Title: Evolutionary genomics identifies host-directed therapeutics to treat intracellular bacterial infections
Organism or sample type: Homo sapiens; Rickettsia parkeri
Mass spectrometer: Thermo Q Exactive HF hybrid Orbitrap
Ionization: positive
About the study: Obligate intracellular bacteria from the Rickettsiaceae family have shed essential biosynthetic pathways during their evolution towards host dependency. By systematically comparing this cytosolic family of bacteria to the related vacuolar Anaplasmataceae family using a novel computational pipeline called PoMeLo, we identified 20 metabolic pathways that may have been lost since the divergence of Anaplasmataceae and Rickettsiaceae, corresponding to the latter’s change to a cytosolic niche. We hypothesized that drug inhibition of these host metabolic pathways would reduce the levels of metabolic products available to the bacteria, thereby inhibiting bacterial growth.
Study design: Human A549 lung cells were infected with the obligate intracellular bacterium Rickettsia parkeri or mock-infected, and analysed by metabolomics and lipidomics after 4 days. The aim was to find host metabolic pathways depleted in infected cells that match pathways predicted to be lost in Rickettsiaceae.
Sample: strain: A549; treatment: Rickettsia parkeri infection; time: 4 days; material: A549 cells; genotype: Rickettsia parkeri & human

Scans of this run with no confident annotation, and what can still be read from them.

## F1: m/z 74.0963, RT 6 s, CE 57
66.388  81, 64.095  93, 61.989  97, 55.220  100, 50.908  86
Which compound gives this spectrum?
Tentative composition C4H12N+. Some main peaks are unassigned, so the spectrum may be mixed.

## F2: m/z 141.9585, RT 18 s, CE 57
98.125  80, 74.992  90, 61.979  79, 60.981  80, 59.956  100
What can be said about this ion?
Reads as inorganic or metal-containing ion.

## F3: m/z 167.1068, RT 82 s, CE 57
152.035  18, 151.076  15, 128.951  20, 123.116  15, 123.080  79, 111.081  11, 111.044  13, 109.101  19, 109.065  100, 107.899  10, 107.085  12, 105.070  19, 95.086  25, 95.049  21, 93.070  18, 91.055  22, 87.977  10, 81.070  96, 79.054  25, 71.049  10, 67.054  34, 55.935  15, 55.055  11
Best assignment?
Ion C10H15O2+, likely [M+H]+ of C10H14O2; structure open.
Fragment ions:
151.076 = C9H11O2+ (loss of CH4)
123.116 = C9H15+ (loss of CO2)
123.080 = C8H11O+ (loss of C2H4O)
111.081 = C7H11O+ (loss of C3H4O)
111.044 = C6H7O2+ (loss of C4H8)
109.101 = C8H13+ (loss of C2H2O2)
109.065 = C7H9O+ (loss of C3H6O)
107.085 = C8H11+ (loss of C2H4O2)
105.070 = C8H9+ (loss of C2H6O2)
95.086 = C7H11+ (loss of C3H4O2)
95.049 = C6H7O+ (loss of C4H8O)
93.070 = C7H9+ (loss of C3H6O2)
91.055 = C7H7+ (loss of C3H8O2)
81.070 = C6H9+ (loss of C4H6O2)
79.054 = C6H7+ (loss of C4H8O2)
71.049 = C4H7O+ (loss of C6H8O)
67.054 = C5H7+
55.055 = C4H7+

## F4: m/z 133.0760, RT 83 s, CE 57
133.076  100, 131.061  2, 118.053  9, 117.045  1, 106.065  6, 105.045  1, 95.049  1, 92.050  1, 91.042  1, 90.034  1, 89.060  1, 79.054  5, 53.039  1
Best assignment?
[M+H]+ of C8H8N2, probably 5-Methylbenzimidazole, Cc1ccc2nc[nH]c2c1.
Fragment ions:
133.076 = C8H9N2+ precursor
118.053 = C7H6N2+•
117.045 = C7H5N2+ (loss of CH4)
106.065 = C7H8N+ (loss of HCN)
105.045 = C6H5N2+ (loss of C2H4)
92.050 = C6H6N+ (loss of C2H3N)
90.034 = C6H4N+ (loss of C2H5N)
79.054 = C6H7+ (loss of C2H2N2)
53.039 = C4H5+ (loss of C4H4N2)
Possible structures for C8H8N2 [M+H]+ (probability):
5-Methylbenzimidazole, Cc1ccc2nc[nH]c2c1: 0.71
4-methyl-1H-benzimidazole, Cc1cccc2[nH]cnc12: 0.08
something else: 0.21

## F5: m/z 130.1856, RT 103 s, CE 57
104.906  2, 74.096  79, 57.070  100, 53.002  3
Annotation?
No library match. No confident formula. The spectrum may be mixed.

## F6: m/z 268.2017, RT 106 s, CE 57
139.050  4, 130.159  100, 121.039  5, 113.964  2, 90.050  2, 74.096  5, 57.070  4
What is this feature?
Ion C14H26N3O2+, likely [M+H]+ of C14H25N3O2; structure open.
Fragment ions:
130.159 = C8H20N+
121.039 = C6H5N2O+
74.096 = C4H12N+
57.070 = C4H9+

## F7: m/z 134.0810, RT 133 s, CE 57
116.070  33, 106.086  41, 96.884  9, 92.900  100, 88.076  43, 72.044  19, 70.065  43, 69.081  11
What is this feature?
The ion is C5H12NO3+. Class: Carboxylic acids and derivatives.
Fragment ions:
116.070 = C5H10NO2+ (loss of H2O)
106.086 = C4H12NO2+ (loss of CO)
88.076 = C4H10NO+ (loss of CH2O2)
72.044 = C3H6NO+ (loss of C2H6O2)
70.065 = C4H8N+ (loss of CH2O2 + H2O)

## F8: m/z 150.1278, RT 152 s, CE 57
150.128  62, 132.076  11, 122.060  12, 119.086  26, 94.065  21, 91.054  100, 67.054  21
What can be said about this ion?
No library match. Formula candidates: C10H16N+, score 0.90. The first would be C10H15N as [M+H]+. If C10H16N+: assigned ions: 119.086 C9H11+, 94.065 C6H8N+, 91.054 C7H7+, 67.054 C5H7+. Neutral losses: CH5N to 119.086, C4H8 to 94.065, C3H9N to 91.054.
